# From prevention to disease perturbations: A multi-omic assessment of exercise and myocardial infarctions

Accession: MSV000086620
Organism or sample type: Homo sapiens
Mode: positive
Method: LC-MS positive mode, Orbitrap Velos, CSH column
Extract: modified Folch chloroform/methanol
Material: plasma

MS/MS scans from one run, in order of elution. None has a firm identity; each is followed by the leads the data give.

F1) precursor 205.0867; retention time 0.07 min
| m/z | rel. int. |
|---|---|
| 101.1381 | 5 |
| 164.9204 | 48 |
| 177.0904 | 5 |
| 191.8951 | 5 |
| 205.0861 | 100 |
Reads as inorganic or metal-containing ion. A better scan would help confirm this. Estimated probability 0.67.

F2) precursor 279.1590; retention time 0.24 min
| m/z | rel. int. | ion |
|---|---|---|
| 149.0233 | 100 | C8H5O3+ (C8H18O lost) |
| 181.0351 | 2 |  |
| 229.9236 | 9 |  |
| 239.9211 | 10 |  |
Likely formula C16H22O4 ([M+H]+, ion C16H23O4+). Likely class: Benzene and substituted derivatives. Estimated probability 0.92.
Chance of each structure for C16H22O4 [M+H]+: 0.30 Dibutyl phthalate, CCCCOC(=O)c1ccccc1C(=O)OCCCC | 0.08 Diisobutyl phthalate, CC(C)COC(=O)c1ccccc1C(=O)OCC(C)C | 0.05 MEHP, CCCCC(CC)COC(=O)c1ccccc1C(=O)O | 0.05 Octyl hydrogen phthalate, CCCCCCCCOC(=O)c1ccccc1C(=O)O | 0.52 something else

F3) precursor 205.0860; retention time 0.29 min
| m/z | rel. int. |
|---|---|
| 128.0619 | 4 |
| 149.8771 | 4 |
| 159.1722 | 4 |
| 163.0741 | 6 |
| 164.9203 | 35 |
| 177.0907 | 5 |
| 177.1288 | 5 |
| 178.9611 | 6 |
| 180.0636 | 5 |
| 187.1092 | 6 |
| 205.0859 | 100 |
Reads as inorganic or metal-containing ion. Estimated probability 0.80.

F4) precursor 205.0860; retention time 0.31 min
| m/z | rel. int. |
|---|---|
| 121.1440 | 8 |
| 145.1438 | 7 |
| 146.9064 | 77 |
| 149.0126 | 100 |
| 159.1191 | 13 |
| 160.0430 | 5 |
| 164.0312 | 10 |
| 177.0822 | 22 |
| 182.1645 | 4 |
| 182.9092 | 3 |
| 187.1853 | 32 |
Tentative composition C12H13O3+. A better scan would help confirm this. Some main peaks are unassigned, so the spectrum may be mixed.

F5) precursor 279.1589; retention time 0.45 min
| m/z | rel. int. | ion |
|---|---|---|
| 149.0233 | 100 | C8H5O3+ (C8H18O lost) |
| 220.9729 | 2 |  |
| 229.9236 | 12 |  |
| 239.9204 | 9 |  |
| 249.9037 | 3 |  |
| 261.2211 | 3 |  |
| 271.1771 | 2 |  |
Likely formula C16H22O4 ([M+H]+, ion C16H23O4+). Likely class: Benzene and substituted derivatives. A better scan would help confirm this. Estimated probability 0.78.
Chance of each structure for C16H22O4 [M+H]+: 0.30 Dibutyl phthalate, CCCCOC(=O)c1ccccc1C(=O)OCCCC | 0.09 MEHP, CCCCC(CC)COC(=O)c1ccccc1C(=O)O | 0.08 Diisobutyl phthalate, CC(C)COC(=O)c1ccccc1C(=O)OCC(C)C | 0.05 Octyl hydrogen phthalate, CCCCCCCCOC(=O)c1ccccc1C(=O)O | 0.48 something else

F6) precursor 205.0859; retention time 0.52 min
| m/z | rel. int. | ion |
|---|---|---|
| 81.0728 | 6 |  |
| 133.1677 | 3 |  |
| 134.0535 | 3 |  |
| 143.1656 | 3 |  |
| 145.1438 | 8 |  |
| 146.9772 | 35 |  |
| 149.0960 | 100 | C10H13O+ (C2O2 lost) |
| 159.0915 | 15 |  |
| 163.0680 | 24 |  |
| 163.9291 | 5 |  |
| 177.1110 | 10 |  |
| 186.9661 | 10 |  |
Tentative composition C12H13O3+. A better scan would help confirm this. Estimated probability 0.78.

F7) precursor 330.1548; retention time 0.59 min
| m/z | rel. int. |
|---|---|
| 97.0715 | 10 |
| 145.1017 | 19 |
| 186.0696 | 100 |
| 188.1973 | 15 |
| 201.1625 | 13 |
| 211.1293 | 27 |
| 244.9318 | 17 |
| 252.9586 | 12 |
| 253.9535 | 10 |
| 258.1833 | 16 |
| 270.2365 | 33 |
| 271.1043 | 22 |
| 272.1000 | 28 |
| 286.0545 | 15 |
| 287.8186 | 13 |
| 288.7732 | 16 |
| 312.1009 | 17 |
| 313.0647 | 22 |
Tentative composition C16H20N5O3+. A better scan would help confirm this. Some main peaks are unassigned, so the spectrum may be mixed.

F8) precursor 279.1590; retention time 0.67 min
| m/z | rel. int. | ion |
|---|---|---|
| 149.0232 | 100 | C8H5O3+ (C8H18O lost) |
| 229.9232 | 11 |  |
| 239.9208 | 8 |  |
Likely formula C16H22O4 ([M+H]+, ion C16H23O4+). Likely class: Benzene and substituted derivatives. Estimated probability 0.92.
Chance of each structure for C16H22O4 [M+H]+: 0.30 Dibutyl phthalate, CCCCOC(=O)c1ccccc1C(=O)OCCCC | 0.08 Diisobutyl phthalate, CC(C)COC(=O)c1ccccc1C(=O)OCC(C)C | 0.05 MEHP, CCCCC(CC)COC(=O)c1ccccc1C(=O)O | 0.05 Octyl hydrogen phthalate, CCCCCCCCOC(=O)c1ccccc1C(=O)O | 0.52 something else

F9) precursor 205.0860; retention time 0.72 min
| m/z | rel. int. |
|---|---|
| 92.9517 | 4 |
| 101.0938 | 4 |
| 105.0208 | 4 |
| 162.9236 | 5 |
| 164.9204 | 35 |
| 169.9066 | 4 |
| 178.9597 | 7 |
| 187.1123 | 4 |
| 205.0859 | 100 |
Tentative composition C12H13O3+. A better scan would help confirm this.

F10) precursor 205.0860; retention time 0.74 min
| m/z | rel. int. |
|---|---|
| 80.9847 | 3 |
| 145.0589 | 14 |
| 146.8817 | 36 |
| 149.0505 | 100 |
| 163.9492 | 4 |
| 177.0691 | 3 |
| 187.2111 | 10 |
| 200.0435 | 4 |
Reads as siloxane background ion. Estimated probability 0.95.

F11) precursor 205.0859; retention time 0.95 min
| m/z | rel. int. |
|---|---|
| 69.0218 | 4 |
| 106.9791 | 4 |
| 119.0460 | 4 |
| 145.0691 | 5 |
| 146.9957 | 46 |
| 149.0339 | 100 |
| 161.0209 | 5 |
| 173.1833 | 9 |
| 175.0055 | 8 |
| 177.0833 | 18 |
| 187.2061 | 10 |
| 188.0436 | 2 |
Tentative composition C12H13O3+. A better scan would help confirm this. Some main peaks are unassigned, so the spectrum may be mixed.

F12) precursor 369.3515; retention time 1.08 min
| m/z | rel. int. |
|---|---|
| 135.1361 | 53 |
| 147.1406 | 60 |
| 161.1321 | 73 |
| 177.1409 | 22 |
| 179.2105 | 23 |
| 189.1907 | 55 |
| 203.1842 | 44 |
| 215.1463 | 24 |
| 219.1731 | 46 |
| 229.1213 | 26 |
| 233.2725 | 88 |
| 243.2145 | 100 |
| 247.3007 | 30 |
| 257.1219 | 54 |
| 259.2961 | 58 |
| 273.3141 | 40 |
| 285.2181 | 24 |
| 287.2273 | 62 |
Ion formula C27H45+; adduct and structure open. A better scan would help confirm this. Some main peaks are unassigned, so the spectrum may be mixed.

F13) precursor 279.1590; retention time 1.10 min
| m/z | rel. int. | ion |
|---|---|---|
| 149.0233 | 100 | C8H5O3+ (C8H18O lost) |
| 220.9696 | 2 |  |
| 229.9231 | 5 |  |
| 239.9207 | 4 |  |
Likely formula C16H22O4 ([M+H]+, ion C16H23O4+). A better scan would help confirm this. Estimated probability 0.90.
Chance of each structure for C16H22O4 [M+H]+: 0.29 Dibutyl phthalate, CCCCOC(=O)c1ccccc1C(=O)OCCCC | 0.09 Diisobutyl phthalate, CC(C)COC(=O)c1ccccc1C(=O)OCC(C)C | 0.06 MEHP, CCCCC(CC)COC(=O)c1ccccc1C(=O)O | 0.04 Octyl hydrogen phthalate, CCCCCCCCOC(=O)c1ccccc1C(=O)O | 0.52 something else

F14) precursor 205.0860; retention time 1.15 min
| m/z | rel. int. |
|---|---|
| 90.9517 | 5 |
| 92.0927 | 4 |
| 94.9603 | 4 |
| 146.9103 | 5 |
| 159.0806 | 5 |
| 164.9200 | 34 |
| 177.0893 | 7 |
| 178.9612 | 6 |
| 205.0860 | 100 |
Reads as inorganic or metal-containing ion. Estimated probability 0.80.

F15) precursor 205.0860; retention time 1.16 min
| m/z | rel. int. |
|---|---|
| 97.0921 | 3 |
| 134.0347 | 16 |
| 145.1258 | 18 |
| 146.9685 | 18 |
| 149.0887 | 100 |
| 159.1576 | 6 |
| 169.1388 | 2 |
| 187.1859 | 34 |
Tentative composition C12H13O3+. A better scan would help confirm this. Some main peaks are unassigned, so the spectrum may be mixed.
